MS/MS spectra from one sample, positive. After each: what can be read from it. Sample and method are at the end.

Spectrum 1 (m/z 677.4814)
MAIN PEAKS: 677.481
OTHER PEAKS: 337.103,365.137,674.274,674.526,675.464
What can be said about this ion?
The ion is C34H70NaO11+. This ion alone may not settle the call. RT = 5.0 min

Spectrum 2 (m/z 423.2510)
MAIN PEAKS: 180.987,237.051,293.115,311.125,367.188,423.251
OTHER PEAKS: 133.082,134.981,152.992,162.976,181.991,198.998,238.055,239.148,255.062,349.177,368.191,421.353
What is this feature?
Fragment formulas: 237.051 C8H14O6P+, 180.987 C4H6O6P+. Likely dibutyl 2-dibutoxyphosphorylbutanedioate, CCCCOC(=O)CC(C(=O)OCCCC)P(=O)(OCCCC)OCCCC (C20H39O7P, [M+H]+). Estimated probability 0.76. RT = 5.0 min.
Ranked candidates for C20H39O7P [M+H]+: dibutyl 2-dibutoxyphosphorylbutanedioate, CCCCOC(=O)CC(C(=O)OCCCC)P(=O)(OCCCC)OCCCC: 0.76 | something else: 0.24

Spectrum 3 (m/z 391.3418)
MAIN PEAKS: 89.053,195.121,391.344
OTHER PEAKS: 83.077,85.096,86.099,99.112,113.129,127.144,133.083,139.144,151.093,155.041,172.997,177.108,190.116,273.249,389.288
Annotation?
Likely formula C22H46O5 ([M+H]+, ion C22H47O5+). RT = 5.1 min

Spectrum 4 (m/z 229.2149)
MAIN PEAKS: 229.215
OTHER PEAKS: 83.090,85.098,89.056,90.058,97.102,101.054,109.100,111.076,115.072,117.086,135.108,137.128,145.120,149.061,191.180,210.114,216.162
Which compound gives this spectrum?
Peaks explained: 109.100 C8H13+, 97.102 C7H13+. Best ion formula, uncertain: C14H29O2+. RT = 5.1 min

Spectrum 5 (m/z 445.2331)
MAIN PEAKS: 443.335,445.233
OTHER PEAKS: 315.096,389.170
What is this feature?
Best ion formula, uncertain: C20H39NaO7P+. Some main peaks are unassigned, so the spectrum may be mixed. RT = 4.9 min

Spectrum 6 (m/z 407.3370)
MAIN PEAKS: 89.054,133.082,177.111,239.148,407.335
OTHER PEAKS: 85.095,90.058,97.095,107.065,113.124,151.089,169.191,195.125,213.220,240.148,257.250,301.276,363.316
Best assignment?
Main product ions: 239.148 C10H23O6+, 213.220 C14H29O+. The ion is C22H47O6+. RT = 4.9 min

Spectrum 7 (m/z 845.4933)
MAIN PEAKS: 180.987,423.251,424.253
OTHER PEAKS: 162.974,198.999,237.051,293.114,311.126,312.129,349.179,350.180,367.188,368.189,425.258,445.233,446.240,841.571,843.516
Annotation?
Assigned ions: 237.051 C8H14O6P+, 198.999 C4H8O7P+, 180.987 C4H6O6P+. Best ion formula, uncertain: C40H79O14P2+. Estimated probability 0.66. RT = 5.0 min

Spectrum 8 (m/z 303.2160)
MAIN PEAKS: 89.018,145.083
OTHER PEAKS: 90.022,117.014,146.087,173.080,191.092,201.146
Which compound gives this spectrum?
The ion is C16H31O5+. This scan alone may not settle the call. Some main peaks are unassigned, so the spectrum may be mixed. RT = 4.9 min

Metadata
Sample origin: Homo sapiens
Instrument: maXis
Material: skin
Clinical group: healthy
Title: DrugMetabolism
